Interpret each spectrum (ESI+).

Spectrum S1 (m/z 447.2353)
102.0691 1
124.0799 1
128.0614 1 C10H8+•
133.0829 1
143.0848 2 C11H11+
145.1011 1 C11H13+
146.0972 1
168.1098 1
188.1091 1
193.1044 1
209.1076 1
223.1498 1
227.0265 1
233.1315 1 C18H17+
257.0983 1 C10H18NaO6+
298.1625 1
309.3675 1
324.6564 1
327.1561 10 C18H24NaO4+
328.1614 1
343.1215 1
361.1327 1
385.2305 1
428.2739 1
428.3178 1
444.4922 1
445.0086 1
447.2342 100 C23H36NaO7+ (precursor)
Interpretation: Tentatively pravastatin, CCC(C)C(=O)OC1CC(O)C=C2C=CC(C)C(CCC(O)CC(O)CC(=O)O)C21 (C23H36O7, [M+Na]+). (p = 0.58). Eluted at 3.9 min.
Ranked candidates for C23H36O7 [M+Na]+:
pravastatin, CCC(C)C(=O)OC1CC(O)C=C2C=CC(C)C(CCC(O)CC(O)CC(=O)O)C21 0.58
CCC(C)C(=O)OC1CC=CC2=CC(O)C(C)C(CCC(O)CC(O)CC(=O)O)C21 0.06
CCC(C)C(=O)OC1CC(O)C=C2C=CC(C)C(CCCCC(O)C(O)C(=O)O)C21 0.03
other 0.33

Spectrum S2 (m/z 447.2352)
89.0596 2 C4H9O2+
117.0878 1
124.0792 1
133.0855 2 C6H13O3+
143.0862 3
146.0947 2
157.0927 1
177.1122 1 C8H17O4+
183.1225 2
184.1197 1
188.0986 1
221.1359 1
223.1136 1
244.0981 1
257.0853 1
269.1483 1
270.1411 1
275.0973 1
283.1005 1
284.9371 1
301.1093 2
327.1589 13 C20H23O4+
328.1586 3
343.1238 1
345.1658 1 C18H26NaO5+
361.1331 1
398.8871 1
447.2358 100 C23H36NaO7+ (precursor)
Interpretation: Tentatively pravastatin, CCC(C)C(=O)OC1CC(O)C=C2C=CC(C)C(CCC(O)CC(O)CC(=O)O)C21 or a related isomer (C23H36O7, [M+Na]+). (p = 0.68). Eluted at 3.9 min.
Ranked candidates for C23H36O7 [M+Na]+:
pravastatin, CCC(C)C(=O)OC1CC(O)C=C2C=CC(C)C(CCC(O)CC(O)CC(=O)O)C21 0.35
CC(C)CC(=O)OC1CC(O)C=C2C=CC(C)C(CCC(O)CC(O)CC(=O)O)C21 0.07
CCC(C)C(=O)OC1CC(O)C=C2C=CC(C)C(CCCCC(O)C(O)C(=O)O)C21 0.05
CC1C=CC2=CC(O)CC(OC(=O)C(C)(C)C)C2C1CCC(O)CC(O)CC(=O)O 0.05
CCC(C)C(=O)OC1CC=CC2=CC(O)C(C)C(CCC(O)CC(O)CC(=O)O)C21 0.04
other 0.44

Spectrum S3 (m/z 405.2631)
133.0990 8
145.1009 8 C11H13+
147.1168 5 C11H15+
157.0997 9 C12H13+
159.1173 6
163.1158 5
169.1001 6 C13H13+
197.1312 11 C15H17+
199.1469 6 C15H19+
209.1321 6 C16H17+
227.1435 5
229.1591 10
243.1377 6 C16H19O2+
293.1878 5 C21H25O+
305.2278 9
323.2366 19 C23H31O+
333.2239 7
341.2457 26 C23H33O2+
342.2502 5
351.2327 33
352.2360 6
353.2446 5
369.2411 51 C24H33O3+
370.2415 12
387.2529 100 C24H35O4+
388.2542 20
389.2666 5
405.2622 10 C24H37O5+ (precursor)
Interpretation: Likely formula C24H36O5 ([M+H]+, ion C24H37O5+). Likely class: Steroids and steroid derivatives. (p = 0.97). Eluted at 3.9 min.
Ranked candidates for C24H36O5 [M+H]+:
7beta-hydroxy-3,12-dioxo-5beta-cholan-24-oate, CC(CCC(=O)O)C1CCC2C3C(O)CC4CC(=O)CCC4(C)C3CC(=O)C12C 0.19
3alpha-Hydroxy-1,7-dioxo-5beta-cholan-24-oic Acid, CC(CCC(=O)O)C1CCC2C3C(=O)CC4CC(O)CC(=O)C4(C)C3CCC12C 0.05
6,7-diketolithocholic acid, CC(CCC(=O)O)C1CCC2C3C(=O)C(=O)C4CC(O)CCC4(C)C3CCC12C 0.05
2beta,3beta-Dihydroxy-6-oxo-5alpha-chol-7-en-24-oic acid, CC(CCC(=O)O)C1CCC2C3=CC(=O)C4CC(O)C(O)CC4(C)C3CCC21C 0.03
other 0.68

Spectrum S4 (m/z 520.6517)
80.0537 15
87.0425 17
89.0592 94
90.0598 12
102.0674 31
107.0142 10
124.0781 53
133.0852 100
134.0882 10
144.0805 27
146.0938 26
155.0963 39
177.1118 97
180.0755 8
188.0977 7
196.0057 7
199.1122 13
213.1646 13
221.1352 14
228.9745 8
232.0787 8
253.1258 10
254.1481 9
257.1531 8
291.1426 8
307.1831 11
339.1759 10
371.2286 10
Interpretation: Small ions: 144.0805 C10H10N+, 133.0852 C6H13O3+, 89.0592 C4H9O2+. Commonly read as 133.0852 (polyethylene glycol unit), 89.0592 (polyethylene glycol unit), though other structures fit. Eluted at 3.8 min.

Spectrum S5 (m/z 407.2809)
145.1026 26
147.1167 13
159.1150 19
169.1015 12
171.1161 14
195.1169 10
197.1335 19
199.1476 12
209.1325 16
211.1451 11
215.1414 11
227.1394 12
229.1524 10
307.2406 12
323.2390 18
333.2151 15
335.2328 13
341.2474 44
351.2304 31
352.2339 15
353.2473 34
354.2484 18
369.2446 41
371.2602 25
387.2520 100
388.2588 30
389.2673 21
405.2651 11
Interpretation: The ion is C24H39O5+. Eluted at 3.9 min.

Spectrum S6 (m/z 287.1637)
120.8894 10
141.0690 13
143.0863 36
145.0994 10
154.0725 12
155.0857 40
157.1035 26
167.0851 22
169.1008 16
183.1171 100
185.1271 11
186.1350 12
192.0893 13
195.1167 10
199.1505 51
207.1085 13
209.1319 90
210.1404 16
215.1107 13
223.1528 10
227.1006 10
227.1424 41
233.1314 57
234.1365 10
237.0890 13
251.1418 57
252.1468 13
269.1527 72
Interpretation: Losses from the precursor: H2O to 269.1527, 2 H2O to 251.1418, 3 H2O to 233.1314, C2H4O2 to 227.1424. Small ions: 169.1008 C13H13+, 141.0690 C11H9+. Eluted at 3.9 min.

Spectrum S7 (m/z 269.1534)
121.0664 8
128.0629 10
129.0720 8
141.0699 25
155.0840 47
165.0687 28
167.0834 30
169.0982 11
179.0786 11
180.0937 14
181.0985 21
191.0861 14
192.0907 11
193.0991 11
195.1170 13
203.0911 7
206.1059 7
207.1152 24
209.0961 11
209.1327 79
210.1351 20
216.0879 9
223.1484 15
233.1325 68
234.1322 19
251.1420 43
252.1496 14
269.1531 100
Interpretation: Losses from the precursor: H2O to 251.1420, 2 H2O to 233.1325, CH2O2 to 223.1484, C2H4O2 to 209.1327. Small ions: 141.0699 C11H9+. Eluted at 3.9 min.

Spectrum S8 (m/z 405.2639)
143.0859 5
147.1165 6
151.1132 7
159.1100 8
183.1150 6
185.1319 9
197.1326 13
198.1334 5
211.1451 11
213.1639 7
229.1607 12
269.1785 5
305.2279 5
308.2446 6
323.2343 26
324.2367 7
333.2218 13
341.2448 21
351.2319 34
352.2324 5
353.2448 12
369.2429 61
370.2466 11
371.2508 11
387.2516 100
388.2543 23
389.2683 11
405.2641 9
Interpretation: Likely formula C24H36O5 ([M+H]+, ion C24H37O5+). Eluted at 4.0 min.

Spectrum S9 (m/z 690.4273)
89.0569 6
131.0847 5 C10H11+
133.0853 21 C6H13O3+
173.1381 5
175.0989 9
177.1095 15
197.1146 11
215.1259 100 C11H19O4+
216.1326 16
223.1782 5
228.1201 5
259.1535 22 C13H23O5+
260.1647 5
281.1718 4
303.1830 5
304.1885 4 C18H26NO3+
329.1930 4
391.2289 6
475.1342 4
569.9001 5
573.2550 4
627.3230 4
628.8214 5
655.3865 13 C31H59O14+
673.3833 8
673.4132 8
674.3891 5
690.4266 96 C31H64NO15+ (precursor)
Interpretation: Likely formula C31H60O15 ([M+NH4]+, ion C31H64NO15+). A better scan would help confirm this. (p = 0.88). Eluted at 3.9 min.
Ranked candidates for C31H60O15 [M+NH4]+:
O=C(O)CCCCCCCC(=O)OCCOCCOCCOCCOCCOCCOCCOCCOCCOCCOCCO (in silico) 0.16
other 0.84

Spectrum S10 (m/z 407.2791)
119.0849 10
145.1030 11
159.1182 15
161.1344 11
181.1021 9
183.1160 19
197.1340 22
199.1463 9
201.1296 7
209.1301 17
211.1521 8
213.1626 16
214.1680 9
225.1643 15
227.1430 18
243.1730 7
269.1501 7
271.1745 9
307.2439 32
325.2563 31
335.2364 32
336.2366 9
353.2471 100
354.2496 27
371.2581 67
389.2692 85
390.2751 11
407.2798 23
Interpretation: The ion is C24H39O5+. A better scan would help confirm this. Eluted at 3.9 min.

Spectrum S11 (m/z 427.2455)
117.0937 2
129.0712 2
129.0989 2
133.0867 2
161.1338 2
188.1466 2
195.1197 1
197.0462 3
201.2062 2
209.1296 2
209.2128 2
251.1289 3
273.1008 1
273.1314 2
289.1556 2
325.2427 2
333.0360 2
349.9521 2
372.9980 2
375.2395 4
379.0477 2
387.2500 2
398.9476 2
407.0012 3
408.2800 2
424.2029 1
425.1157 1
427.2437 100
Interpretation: The ion is C24H36NaO5+. This ion alone may not settle the call. Eluted at 3.9 min.

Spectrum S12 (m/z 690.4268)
87.0506 2
89.0599 4
125.0974 2
133.0849 3
134.0910 3
143.1169 3
171.1053 5
177.1109 3
197.1247 3
215.1279 100 C11H19O4+
216.1326 9
245.1423 3
257.1389 3
259.1534 13 C13H23O5+
260.1518 3
275.1083 3
303.1783 16 C15H27O6+
309.1824 3
347.2044 7 C17H31O7+
387.2489 2
425.1016 3
540.7712 3
622.0184 4
635.0193 3
655.3879 6 C31H59O14+
673.3947 8
674.4269 3
690.4278 57 C31H64NO15+ (precursor)
Interpretation: Likely formula C31H60O15 ([M+NH4]+, ion C31H64NO15+). (p = 0.90). Eluted at 3.9 min.
Ranked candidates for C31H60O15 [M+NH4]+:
O=C(O)CCCCCCCC(=O)OCCOCCOCCOCCOCCOCCOCCOCCOCCOCCOCCO (in silico) 0.19
other 0.81

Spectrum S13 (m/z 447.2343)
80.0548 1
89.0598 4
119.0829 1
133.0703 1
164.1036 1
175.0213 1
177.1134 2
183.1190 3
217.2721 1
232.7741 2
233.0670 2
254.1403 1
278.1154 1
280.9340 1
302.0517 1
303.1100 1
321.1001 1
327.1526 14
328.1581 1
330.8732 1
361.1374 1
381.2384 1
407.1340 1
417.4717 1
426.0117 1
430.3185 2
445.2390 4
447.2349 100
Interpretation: Best ion formula, uncertain: C23H36NaO7+. A better scan would help confirm this. Eluted at 3.9 min.

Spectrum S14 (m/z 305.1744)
91.0541 15 C7H7+
128.0589 18
129.0675 15
131.0845 33 C10H11+
141.0691 50 C11H9+
142.0742 15
143.0851 74 C11H11+
155.0845 39 C12H11+
157.1005 70 C12H13+
167.0831 25
181.1015 18
183.1165 77 C14H15+
184.1204 16
185.1271 16
199.1478 87 C15H19+
201.1266 80 C14H17O+
202.1294 14
207.1139 18
209.0946 15 C15H13O+
209.1314 100 C16H17+
210.1363 24
223.1464 17 C17H19+
227.1410 22
233.1321 35 C18H17+
234.1352 16
251.1414 63 C18H19O+
269.1538 92
270.1570 21
Interpretation: Likely formula C18H24O4 ([M+H]+, ion C18H25O4+). (p = 0.81). Eluted at 3.9 min.

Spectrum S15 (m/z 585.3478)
89.0602 20 C4H9O2+
90.0645 6
97.1014 11 C7H13+
117.0893 9
133.0859 21 C6H13O3+
166.0889 5
177.1147 21
215.1266 100 C11H19O4+
216.1312 22
221.1306 6 C17H17+
259.1526 14 C13H23O5+
260.1571 9
263.1205 5
265.1703 8
303.1796 8 C15H27O6+
304.1955 8
331.1708 5
343.1702 9
344.1732 5
347.2022 7
386.2098 7
391.2365 17
439.7685 7
485.3746 5
567.3388 35
568.3430 7
577.6696 8
583.3401 8
Interpretation: Likely formula C27H52O13 ([M+H]+, ion C27H53O13+). A better scan would help confirm this. (p = 0.73). Eluted at 3.9 min.
Ranked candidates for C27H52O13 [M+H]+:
O=C(O)CCCCCCCC(=O)OCCOCCOCCOCCOCCOCCOCCOCCOCCO (in silico) 0.07
C#CCOCCOCCOCCOCCOCCOCCOCCOCCOCCOCCOCCOCCO 0.05
other 0.88

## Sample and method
Source: Homo sapiens
MS platform: maXis impact HD
Material: stool (fecal swab)
Extract: 90% ethanol-water
Method: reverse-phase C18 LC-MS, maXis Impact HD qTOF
Data set: American Gut Phase 1 - Metabolomics
